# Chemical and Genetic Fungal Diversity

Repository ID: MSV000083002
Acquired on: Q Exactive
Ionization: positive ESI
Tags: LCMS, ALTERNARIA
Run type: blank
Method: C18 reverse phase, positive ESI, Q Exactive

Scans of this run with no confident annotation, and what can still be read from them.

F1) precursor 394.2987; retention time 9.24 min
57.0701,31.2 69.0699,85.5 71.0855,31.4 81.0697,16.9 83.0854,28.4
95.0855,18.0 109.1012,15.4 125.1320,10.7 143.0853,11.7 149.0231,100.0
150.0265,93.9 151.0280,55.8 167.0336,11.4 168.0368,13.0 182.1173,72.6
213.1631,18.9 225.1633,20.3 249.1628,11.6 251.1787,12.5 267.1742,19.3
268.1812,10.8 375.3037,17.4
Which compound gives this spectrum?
By mass alone: 143.0853 C11H11+, 125.1320 C9H17+, 109.1012 C8H13+, 95.0855 C7H11+, 83.0854 C6H11+, 81.0697 C6H9+, 71.0855 C5H11+, 69.0699 C5H9+, 57.0701 C4H9+.

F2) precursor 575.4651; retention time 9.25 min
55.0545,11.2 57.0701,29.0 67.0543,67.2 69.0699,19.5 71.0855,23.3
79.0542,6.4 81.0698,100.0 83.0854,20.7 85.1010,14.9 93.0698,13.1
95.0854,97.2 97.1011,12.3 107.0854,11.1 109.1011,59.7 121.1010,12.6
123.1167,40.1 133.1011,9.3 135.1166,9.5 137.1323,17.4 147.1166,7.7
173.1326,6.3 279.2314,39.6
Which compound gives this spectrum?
Best ion formula, uncertain: C36H63O5+.
Annotated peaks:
279.2314 = C18H31O2+
173.1326 = C13H17+
147.1166 = C11H15+
137.1323 = C10H17+
135.1166 = C10H15+
133.1011 = C10H13+
123.1167 = C9H15+
121.1010 = C9H13+
109.1011 = C8H13+
107.0854 = C8H11+
97.1011 = C7H13+
95.0854 = C7H11+
93.0698 = C7H9+
85.1010 = C6H13+
83.0854 = C6H11+
81.0698 = C6H9+
79.0542 = C6H7+
71.0855 = C5H11+
69.0699 = C5H9+
67.0543 = C5H7+
57.0701 = C4H9+
55.0545 = C4H7+

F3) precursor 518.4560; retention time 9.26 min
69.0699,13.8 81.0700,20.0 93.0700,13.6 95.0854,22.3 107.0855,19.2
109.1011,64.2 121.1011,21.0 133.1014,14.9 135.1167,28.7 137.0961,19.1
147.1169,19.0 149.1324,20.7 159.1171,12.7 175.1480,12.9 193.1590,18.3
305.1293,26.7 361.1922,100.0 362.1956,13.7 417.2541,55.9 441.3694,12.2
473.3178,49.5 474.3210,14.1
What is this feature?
By mass alone: 159.1171 C12H15+, 149.1324 C11H17+, 147.1169 C11H15+, 137.0961 C9H13O+, 135.1167 C10H15+, 133.1014 C10H13+, 121.1011 C9H13+, 109.1011 C8H13+, 107.0855 C8H11+, 95.0854 C7H11+, 93.0700 C7H9+, 81.0700 C6H9+, 69.0699 C5H9+.

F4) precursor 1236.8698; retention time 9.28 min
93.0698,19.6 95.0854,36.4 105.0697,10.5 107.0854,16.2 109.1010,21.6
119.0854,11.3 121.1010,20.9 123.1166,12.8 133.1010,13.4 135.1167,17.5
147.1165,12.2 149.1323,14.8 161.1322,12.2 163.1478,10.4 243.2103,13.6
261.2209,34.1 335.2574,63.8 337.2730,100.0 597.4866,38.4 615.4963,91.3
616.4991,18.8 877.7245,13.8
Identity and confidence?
By mass alone: 163.1478 C12H19+, 161.1322 C12H17+, 149.1323 C11H17+, 147.1165 C11H15+, 135.1167 C10H15+, 133.1010 C10H13+, 123.1166 C9H15+, 121.1010 C9H13+, 119.0854 C9H11+, 109.1010 C8H13+, 107.0854 C8H11+, 105.0697 C8H9+, 95.0854 C7H11+, 93.0698 C7H9+.

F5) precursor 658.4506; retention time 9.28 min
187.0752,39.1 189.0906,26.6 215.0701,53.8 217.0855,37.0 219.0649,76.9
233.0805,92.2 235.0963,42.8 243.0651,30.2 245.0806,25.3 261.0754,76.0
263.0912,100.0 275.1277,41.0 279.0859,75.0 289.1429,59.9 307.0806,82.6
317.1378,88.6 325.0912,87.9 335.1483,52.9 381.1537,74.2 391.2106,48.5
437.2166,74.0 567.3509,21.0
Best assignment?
Best ion formula, uncertain: C35H64NO10+.
Annotated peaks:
335.1483 = C18H23O6+
325.0912 = C15H17O8+
317.1378 = C18H21O5+
307.0806 = C15H15O7+
289.1429 = C17H21O4+
279.0859 = C14H15O6+
275.1277 = C16H19O4+
263.0912 = C14H15O5+
261.0754 = C14H13O5+
245.0806 = C14H13O4+
243.0651 = C14H11O4+
235.0963 = C13H15O4+
233.0805 = C13H13O4+
219.0649 = C12H11O4+
217.0855 = C13H13O3+
215.0701 = C13H11O3+
189.0906 = C12H13O2+
187.0752 = C12H11O2+

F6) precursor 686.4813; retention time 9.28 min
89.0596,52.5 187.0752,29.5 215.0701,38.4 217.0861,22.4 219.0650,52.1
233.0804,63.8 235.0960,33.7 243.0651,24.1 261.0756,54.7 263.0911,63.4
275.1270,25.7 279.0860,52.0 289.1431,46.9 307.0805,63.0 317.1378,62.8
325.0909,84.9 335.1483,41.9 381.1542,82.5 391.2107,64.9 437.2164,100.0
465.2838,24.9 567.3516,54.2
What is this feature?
By mass alone: 89.0596 C4H9O2+. Possible markers: 89.0596 (polyethylene glycol unit).

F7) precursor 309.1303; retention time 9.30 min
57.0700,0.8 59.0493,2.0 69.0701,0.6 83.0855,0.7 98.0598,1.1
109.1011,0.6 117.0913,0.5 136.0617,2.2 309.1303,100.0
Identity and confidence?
Ion C14H22NaO6+, likely [M+Na]+ of C14H22O6; structure open. A better scan would help confirm this.
Annotated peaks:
309.1303 = C14H22NaO6+ precursor
117.0913 = C6H13O2+
109.1011 = C8H13+
83.0855 = C6H11+
69.0701 = C5H9+
59.0493 = C3H7O+
57.0700 = C4H9+

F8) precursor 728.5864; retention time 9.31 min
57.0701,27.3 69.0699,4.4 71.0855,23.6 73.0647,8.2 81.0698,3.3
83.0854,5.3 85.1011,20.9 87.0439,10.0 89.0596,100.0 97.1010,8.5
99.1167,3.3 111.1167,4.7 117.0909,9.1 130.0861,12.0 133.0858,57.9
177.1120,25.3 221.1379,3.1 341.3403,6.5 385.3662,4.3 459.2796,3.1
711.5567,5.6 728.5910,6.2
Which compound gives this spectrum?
[M+NH4]+ of C38H78O11; a weak lead is CCCCCCCCCCCCCCCCCCOCCOCCOCCOCCOCCOCCOCCOCCOCCOCCO or something close to it. Likely class: Organooxygen compounds.
Annotated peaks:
728.5910 = C38H82NO11+ precursor
385.3662 = C24H49O3+
341.3403 = C22H45O2+
117.0909 = C6H13O2+
111.1167 = C8H15+
97.1010 = C7H13+
87.0439 = C4H7O2+
85.1011 = C6H13+
83.0854 = C6H11+
73.0647 = C4H9O+
71.0855 = C5H11+
69.0699 = C5H9+
57.0701 = C4H9+
Possible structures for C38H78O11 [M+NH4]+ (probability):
CCCCCCCCCCCCCCCCCCOCCOCCOCCOCCOCCOCCOCCOCCOCCOCCO, p=0.68
other, p=0.32

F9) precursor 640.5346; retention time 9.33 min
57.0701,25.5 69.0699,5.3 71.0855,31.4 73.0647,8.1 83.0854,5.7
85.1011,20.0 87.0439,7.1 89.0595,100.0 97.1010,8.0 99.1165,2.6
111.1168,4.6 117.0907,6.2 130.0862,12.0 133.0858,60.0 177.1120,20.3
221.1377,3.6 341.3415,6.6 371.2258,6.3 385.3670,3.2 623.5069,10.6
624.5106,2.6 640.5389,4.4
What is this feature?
[M+NH4]+ of C34H70O9; a weak lead is CCCCCCCCCCCCCCCCCCOCCOCCOCCOCCOCCOCCOCCOCCO or something close to it.
Annotated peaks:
640.5389 = C34H74NO9+ precursor
623.5069 = C34H71O9+ loss of NH3
371.2258 = C16H35O9+
341.3415 = C22H45O2+
117.0907 = C6H13O2+
111.1168 = C8H15+
97.1010 = C7H13+
87.0439 = C4H7O2+
85.1011 = C6H13+
83.0854 = C6H11+
73.0647 = C4H9O+
71.0855 = C5H11+
69.0699 = C5H9+
57.0701 = C4H9+
Possible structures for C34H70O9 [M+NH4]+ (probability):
CCCCCCCCCCCCCCCCCCOCCOCCOCCOCCOCCOCCOCCOCCO, p=0.60
other, p=0.40

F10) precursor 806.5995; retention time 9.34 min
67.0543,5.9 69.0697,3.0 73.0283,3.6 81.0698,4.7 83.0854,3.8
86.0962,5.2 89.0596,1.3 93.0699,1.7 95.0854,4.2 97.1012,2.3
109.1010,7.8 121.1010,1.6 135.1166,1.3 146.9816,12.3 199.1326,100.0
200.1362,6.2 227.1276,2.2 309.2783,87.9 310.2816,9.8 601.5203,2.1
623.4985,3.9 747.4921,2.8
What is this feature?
By mass alone: 109.1010 C8H13+, 86.0962 C5H12N+, 67.0543 C5H7+.

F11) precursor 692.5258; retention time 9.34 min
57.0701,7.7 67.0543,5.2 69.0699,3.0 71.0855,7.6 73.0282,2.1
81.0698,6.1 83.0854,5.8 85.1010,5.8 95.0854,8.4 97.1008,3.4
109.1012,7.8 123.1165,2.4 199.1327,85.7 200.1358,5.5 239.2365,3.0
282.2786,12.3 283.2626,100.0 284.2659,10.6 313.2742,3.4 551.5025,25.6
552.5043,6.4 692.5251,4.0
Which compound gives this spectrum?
Ranked ion formulas (unconfirmed): C44H70NO5+, score 0.10. By mass alone: 109.1012 C8H13+, 95.0854 C7H11+, 85.1010 C6H13+, 83.0854 C6H11+, 81.0698 C6H9+, 71.0855 C5H11+, 67.0543 C5H7+, 57.0701 C4H9+.

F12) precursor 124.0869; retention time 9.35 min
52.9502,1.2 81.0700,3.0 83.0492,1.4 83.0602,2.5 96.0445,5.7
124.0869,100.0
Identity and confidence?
Ion formula C6H10N3+; adduct and structure open.

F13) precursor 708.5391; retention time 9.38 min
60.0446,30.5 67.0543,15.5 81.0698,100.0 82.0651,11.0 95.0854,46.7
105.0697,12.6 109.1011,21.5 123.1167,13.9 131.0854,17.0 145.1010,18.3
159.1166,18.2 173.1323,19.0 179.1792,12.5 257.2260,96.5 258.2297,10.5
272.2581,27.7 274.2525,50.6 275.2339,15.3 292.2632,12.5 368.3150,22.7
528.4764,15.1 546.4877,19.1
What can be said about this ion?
Ion C41H74NO8+, likely [M+H-H2O]+ of C41H75NO9; structure open. Likely class: Sphingolipids.
Annotated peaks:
546.4877 = C35H64NO3+
528.4764 = C35H62NO2+
368.3150 = C22H42NO3+
292.2632 = C19H34NO+
274.2525 = C19H32N+
272.2581 = C16H34NO2+
257.2260 = C19H29+
179.1792 = C13H23+
173.1323 = C13H17+
159.1166 = C12H15+
145.1010 = C11H13+
131.0854 = C10H11+
123.1167 = C9H15+
109.1011 = C8H13+
105.0697 = C8H9+
95.0854 = C7H11+
82.0651 = C5H8N+
81.0698 = C6H9+
67.0543 = C5H7+
60.0446 = C2H6NO+

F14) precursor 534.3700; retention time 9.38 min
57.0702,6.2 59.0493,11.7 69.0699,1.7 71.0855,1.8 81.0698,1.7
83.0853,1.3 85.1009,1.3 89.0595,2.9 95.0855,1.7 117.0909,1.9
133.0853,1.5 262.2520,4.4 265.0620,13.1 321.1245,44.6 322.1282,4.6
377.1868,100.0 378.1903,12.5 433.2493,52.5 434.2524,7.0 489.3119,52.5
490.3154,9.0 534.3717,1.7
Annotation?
Ranked ion formulas (unconfirmed): C31H53NO4P+, score 0.16. Precursor loses C2H7N to 489.3119. By mass alone: 59.0493 C3H7O+, 57.0702 C4H9+.

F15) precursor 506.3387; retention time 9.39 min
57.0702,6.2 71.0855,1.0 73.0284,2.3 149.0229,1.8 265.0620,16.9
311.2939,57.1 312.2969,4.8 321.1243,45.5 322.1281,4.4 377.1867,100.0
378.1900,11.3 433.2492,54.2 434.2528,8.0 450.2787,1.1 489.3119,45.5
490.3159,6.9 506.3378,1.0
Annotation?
Best ion formula, uncertain: C29H49NO4P+.
Annotated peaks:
506.3378 = C29H49NO4P+ precursor
489.3119 = C29H46O4P+ loss of NH3
433.2492 = C25H38O4P+ loss of C4H11N
377.1867 = C21H30O4P+
321.1243 = C17H22O4P+
265.0620 = C13H14O4P+
57.0702 = C4H9+

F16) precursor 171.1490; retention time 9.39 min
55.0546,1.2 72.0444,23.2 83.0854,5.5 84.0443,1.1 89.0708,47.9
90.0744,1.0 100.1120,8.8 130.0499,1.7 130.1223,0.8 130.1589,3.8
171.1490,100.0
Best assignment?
Tentatively 3-Cyclohexyl-1,1-dimethylurea, CN(C)C(=O)NC1CCCCC1 (C9H18N2O, [M+H]+).
Annotated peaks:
171.1490 = C9H19N2O+ precursor
100.1120 = C6H14N+ loss of C3H5NO
89.0708 = C3H9N2O+ loss of C6H10
83.0854 = C6H11+ loss of C3H8N2O
72.0444 = C3H6NO+ loss of C6H13N
Possible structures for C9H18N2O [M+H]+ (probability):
3-Cyclohexyl-1,1-dimethylurea, CN(C)C(=O)NC1CCCCC1, p=0.52
other, p=0.48

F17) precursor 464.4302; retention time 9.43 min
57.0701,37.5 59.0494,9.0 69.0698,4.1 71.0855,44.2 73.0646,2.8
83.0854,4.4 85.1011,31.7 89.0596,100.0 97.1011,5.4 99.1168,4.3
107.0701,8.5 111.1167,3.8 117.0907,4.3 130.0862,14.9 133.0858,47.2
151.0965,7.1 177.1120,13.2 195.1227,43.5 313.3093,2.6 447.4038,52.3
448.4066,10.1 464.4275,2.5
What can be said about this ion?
[M+NH4]+ of C26H54O5; a weak lead is 2-[2-[2-(2-octadecoxyethoxy)ethoxy]ethoxy]ethanol, CCCCCCCCCCCCCCCCCCOCCOCCOCCOCCO or something close to it. Likely class: Organooxygen compounds.
Annotated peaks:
464.4275 = C26H58NO5+ precursor
447.4038 = C26H55O5+ loss of NH3
195.1227 = C8H19O5+
151.0965 = C6H15O4+
117.0907 = C6H13O2+
107.0701 = C4H11O3+
99.1168 = C7H15+
97.1011 = C7H13+
85.1011 = C6H13+
83.0854 = C6H11+
71.0855 = C5H11+
69.0698 = C5H9+
59.0494 = C3H7O+
57.0701 = C4H9+
Possible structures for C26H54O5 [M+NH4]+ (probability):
2-[2-[2-(2-octadecoxyethoxy)ethoxy]ethoxy]ethanol, CCCCCCCCCCCCCCCCCCOCCOCCOCCOCCO, p=0.66
other, p=0.34

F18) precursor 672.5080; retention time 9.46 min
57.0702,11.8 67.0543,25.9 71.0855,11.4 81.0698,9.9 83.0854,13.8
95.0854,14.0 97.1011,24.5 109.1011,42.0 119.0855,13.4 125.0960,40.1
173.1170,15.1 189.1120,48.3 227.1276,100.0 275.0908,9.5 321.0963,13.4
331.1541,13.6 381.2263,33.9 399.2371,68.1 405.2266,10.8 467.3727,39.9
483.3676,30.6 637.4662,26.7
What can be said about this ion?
By mass alone: 173.1170 C9H17O3+, 125.0960 C8H13O+, 119.0855 C9H11+, 109.1011 C8H13+, 97.1011 C7H13+, 95.0854 C7H11+, 83.0854 C6H11+, 81.0698 C6H9+, 71.0855 C5H11+, 67.0543 C5H7+, 57.0702 C4H9+.

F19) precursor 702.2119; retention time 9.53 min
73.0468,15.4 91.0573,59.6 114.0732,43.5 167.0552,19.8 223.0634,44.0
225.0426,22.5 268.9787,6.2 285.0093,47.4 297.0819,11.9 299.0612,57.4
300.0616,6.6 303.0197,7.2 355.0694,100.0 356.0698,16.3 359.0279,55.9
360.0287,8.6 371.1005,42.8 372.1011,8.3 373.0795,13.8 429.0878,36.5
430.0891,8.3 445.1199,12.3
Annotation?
Likely siloxane background ion.

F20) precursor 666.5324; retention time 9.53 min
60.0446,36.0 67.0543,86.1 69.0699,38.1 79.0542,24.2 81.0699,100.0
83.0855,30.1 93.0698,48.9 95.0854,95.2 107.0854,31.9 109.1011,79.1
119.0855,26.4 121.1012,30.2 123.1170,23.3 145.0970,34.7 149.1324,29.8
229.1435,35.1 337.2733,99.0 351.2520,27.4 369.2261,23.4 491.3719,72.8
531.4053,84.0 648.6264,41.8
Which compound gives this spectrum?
Best ion formula, uncertain: C39H72NO7+. This ion alone may not settle the call.
Annotated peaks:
491.3719 = C30H51O5+
369.2261 = C20H33O6+
351.2520 = C21H35O4+
337.2733 = C21H37O3+
229.1435 = C12H21O4+
149.1324 = C11H17+
123.1170 = C9H15+
121.1012 = C9H13+
119.0855 = C9H11+
109.1011 = C8H13+
107.0854 = C8H11+
95.0854 = C7H11+
93.0698 = C7H9+
83.0855 = C6H11+
81.0699 = C6H9+
79.0542 = C6H7+
69.0699 = C5H9+
67.0543 = C5H7+

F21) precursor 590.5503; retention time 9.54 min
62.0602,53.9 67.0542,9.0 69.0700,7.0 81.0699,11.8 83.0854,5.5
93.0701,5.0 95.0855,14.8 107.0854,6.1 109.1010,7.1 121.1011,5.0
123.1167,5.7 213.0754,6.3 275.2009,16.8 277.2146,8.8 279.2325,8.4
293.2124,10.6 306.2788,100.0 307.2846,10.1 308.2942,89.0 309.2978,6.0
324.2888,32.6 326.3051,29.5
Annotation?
Ion C38H72NO3+, likely [M+H]+ of C38H71NO3; structure open.
Annotated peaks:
326.3051 = C20H40NO2+
324.2888 = C20H38NO2+
308.2942 = C20H38NO+
306.2788 = C20H36NO+
279.2325 = C18H31O2+
275.2009 = C18H27O2+
123.1167 = C9H15+
121.1011 = C9H13+
109.1010 = C8H13+
107.0854 = C8H11+
95.0855 = C7H11+
93.0701 = C7H9+
83.0854 = C6H11+
81.0699 = C6H9+
69.0700 = C5H9+
67.0542 = C5H7+
62.0602 = C2H8NO+

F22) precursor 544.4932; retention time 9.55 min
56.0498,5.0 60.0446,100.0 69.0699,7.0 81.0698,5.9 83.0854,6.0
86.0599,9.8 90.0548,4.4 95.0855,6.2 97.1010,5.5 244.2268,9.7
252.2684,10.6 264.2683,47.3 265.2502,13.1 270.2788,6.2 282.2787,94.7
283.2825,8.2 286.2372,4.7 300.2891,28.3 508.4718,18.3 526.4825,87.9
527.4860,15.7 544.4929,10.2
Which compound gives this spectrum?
A weak lead: Cer 32:0;O4, C32H65NO5, [M+H]+.
Annotated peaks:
544.4929 = C32H66NO5+ precursor
526.4825 = C32H64NO4+ loss of H2O
508.4718 = C32H62NO3+ loss of 2 H2O
300.2891 = C18H38NO2+
286.2372 = C16H32NO3+
282.2787 = C18H36NO+
270.2788 = C17H36NO+
264.2683 = C18H34N+
252.2684 = C17H34N+
244.2268 = C14H30NO2+
97.1010 = C7H13+
95.0855 = C7H11+
90.0548 = C3H8NO2+
86.0599 = C4H8NO+
83.0854 = C6H11+
81.0698 = C6H9+
69.0699 = C5H9+
60.0446 = C2H6NO+
56.0498 = C3H6N+
